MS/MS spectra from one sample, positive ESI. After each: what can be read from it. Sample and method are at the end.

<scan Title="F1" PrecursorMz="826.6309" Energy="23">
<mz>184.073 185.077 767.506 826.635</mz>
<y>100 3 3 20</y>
<ann>"C5H15NO4P+" "" "" "C47H89NO8P+ (precursor)"</ann>
</scan>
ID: Likely formula C47H88NO8P ([M+H]+, ion C47H89NO8P+). Likely class: Glycerophospholipids. Retention 8.2 min.

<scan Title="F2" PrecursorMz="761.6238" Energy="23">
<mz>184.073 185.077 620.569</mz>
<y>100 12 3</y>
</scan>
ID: Likely the lipid PC O-35:1 (C43H86NO7P, [M+H]+). What was isolated is the M+1 isotope of that ion. The spectrum may be mixed. Retention 8.2 min.

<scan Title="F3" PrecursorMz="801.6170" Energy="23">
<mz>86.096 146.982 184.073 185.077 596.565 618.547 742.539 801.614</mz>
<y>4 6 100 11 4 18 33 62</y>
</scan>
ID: Ion formula probably C45H87NO8P+. Retention 8.2 min.

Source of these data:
Organism or sample type: Homo sapiens
Instrument: Thermo Orbitrap Exploris 240
Preparation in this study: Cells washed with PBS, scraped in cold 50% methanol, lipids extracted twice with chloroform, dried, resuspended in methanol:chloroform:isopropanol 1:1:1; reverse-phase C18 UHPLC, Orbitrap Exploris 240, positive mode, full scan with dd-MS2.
Run details: treatment: HCMV infection (TB40/E-GFP); time: 72 hours post infection; strain: HFF-hTERT fibroblasts; material: cultured fibroblast cells; sample source: Primary human fibroblast cells (HFF)
Data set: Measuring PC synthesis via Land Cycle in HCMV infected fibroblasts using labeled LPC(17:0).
